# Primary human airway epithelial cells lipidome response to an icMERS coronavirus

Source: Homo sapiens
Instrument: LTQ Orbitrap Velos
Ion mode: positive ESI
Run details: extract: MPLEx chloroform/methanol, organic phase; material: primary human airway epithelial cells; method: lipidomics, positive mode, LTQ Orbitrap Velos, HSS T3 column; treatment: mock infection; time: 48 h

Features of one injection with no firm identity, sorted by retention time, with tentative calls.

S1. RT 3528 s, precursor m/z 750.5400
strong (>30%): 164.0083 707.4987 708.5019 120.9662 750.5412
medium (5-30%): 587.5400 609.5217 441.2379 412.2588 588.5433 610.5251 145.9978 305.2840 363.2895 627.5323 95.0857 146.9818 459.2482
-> Losses from the precursor: C2H8NO4P to 609.5217. Fragments with one fitting formula: 95.0857 C7H11+. Formula: undetermined. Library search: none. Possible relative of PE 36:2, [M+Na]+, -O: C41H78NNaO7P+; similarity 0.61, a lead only.

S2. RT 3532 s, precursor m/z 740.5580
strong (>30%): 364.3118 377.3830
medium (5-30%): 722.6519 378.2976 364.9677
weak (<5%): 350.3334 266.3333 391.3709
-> Tentatively the lipid PC 34:2 (C42H80NO8P, [M+H-H2O]+). (p = 0.53)

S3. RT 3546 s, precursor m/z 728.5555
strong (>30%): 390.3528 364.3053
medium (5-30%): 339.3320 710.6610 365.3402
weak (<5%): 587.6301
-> The ion is C41H79NO7P+. This scan alone may not settle the call.

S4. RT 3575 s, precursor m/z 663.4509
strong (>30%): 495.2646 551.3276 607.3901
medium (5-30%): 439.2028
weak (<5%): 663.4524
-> [M+H]+ of C42H63O4P, probably Tris(2,4-di-tert-butylphenyl)phosphate, CC(C)(C)c1ccc(OP(=O)(Oc2ccc(C(C)(C)C)cc2C(C)(C)C)Oc2ccc(C(C)(C)C)cc2C(C)(C)C)c(C(C)(C)C)c1. Likely class: Organic phosphoric acids and derivatives. (p = 0.80).
Fragment ions: 663.4524 = C42H64O4P+ precursor; 607.3901 = C38H56O4P+ (C4H8 lost); 551.3276 = C34H48O4P+; 495.2646 = C30H40O4P+; 439.2028 = C26H32O4P+
Chance of each structure for C42H63O4P [M+H]+: Tris(2,4-di-tert-butylphenyl)phosphate, CC(C)(C)c1ccc(OP(=O)(Oc2ccc(C(C)(C)C)cc2C(C)(C)C)Oc2ccc(C(C)(C)C)cc2C(C)(C)C)c(C(C)(C)C)c1 (80%); tris(3,5-ditert-butylphenyl) phosphate, CC(C)(C)c1cc(OP(=O)(Oc2cc(C(C)(C)C)cc(C(C)(C)C)c2)Oc2cc(C(C)(C)C)cc(C(C)(C)C)c2)cc(C(C)(C)C)c1 (4%); none of these (16%)

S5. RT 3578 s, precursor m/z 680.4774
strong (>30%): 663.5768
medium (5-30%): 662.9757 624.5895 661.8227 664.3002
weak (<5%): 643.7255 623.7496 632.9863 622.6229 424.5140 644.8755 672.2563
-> Ion formula probably C42H67NO4P+. Another ion of the same compound would help confirm this. Some main peaks are unassigned, so the spectrum may be mixed.

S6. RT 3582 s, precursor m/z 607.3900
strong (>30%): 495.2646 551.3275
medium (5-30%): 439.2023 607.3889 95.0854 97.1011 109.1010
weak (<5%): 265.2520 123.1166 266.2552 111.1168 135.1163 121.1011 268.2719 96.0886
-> Likely formula C38H55O4P ([M+H]+, ion C38H56O4P+). (p = 0.81).
Fragment ions: 607.3889 = C38H56O4P+ precursor; 551.3275 = C34H48O4P+ (C4H8 lost); 495.2646 = C30H40O4P+; 439.2023 = C26H32O4P+; 265.2520 = C18H33O+; 109.1010 = C8H13+; 97.1011 = C7H13+; 95.0854 = C7H11+
Chance of each structure for C38H55O4P [M+H]+: CC(C)(C)c1ccc(OP(=O)(Oc2ccc(C(C)(C)C)cc2C(C)(C)C)Oc2ccc(C(C)(C)C)cc2C(C)(C)C)cc1 (in silico) (15%); (2-tert-butylphenyl) bis(2,4-ditert-butylphenyl) phosphate, CC(C)(C)c1ccc(OP(=O)(Oc2ccccc2C(C)(C)C)Oc2ccc(C(C)(C)C)cc2C(C)(C)C)c(C(C)(C)C)c1 (6%); none of these (79%)

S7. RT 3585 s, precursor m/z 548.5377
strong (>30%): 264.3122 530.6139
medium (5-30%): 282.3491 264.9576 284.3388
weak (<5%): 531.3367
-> The ion is C36H70NO2+. This scan alone may not settle the call. Some main peaks are unassigned, so the spectrum may be mixed.

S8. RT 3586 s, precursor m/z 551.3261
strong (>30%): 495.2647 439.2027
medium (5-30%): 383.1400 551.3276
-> Likely formula C34H47O4P ([M+H]+, ion C34H48O4P+). (p = 0.75).
Fragment ions: 551.3276 = C34H48O4P+ precursor; 495.2647 = C30H40O4P+ (C4H8 lost); 439.2027 = C26H32O4P+; 383.1400 = C22H24O4P+
Chance of each structure for C34H47O4P [M+H]+: bis(2,4-ditert-butylphenyl) phenyl phosphate, CC(C)(C)c1ccc(OP(=O)(Oc2ccccc2)Oc2ccc(C(C)(C)C)cc2C(C)(C)C)c(C(C)(C)C)c1 (28%); CC(C)(C)c1ccc(OP(=O)(Oc2ccc(C(C)(C)C)cc2)Oc2ccc(C(C)(C)C)cc2C(C)(C)C)cc1 (in silico) (3%); none of these (69%)
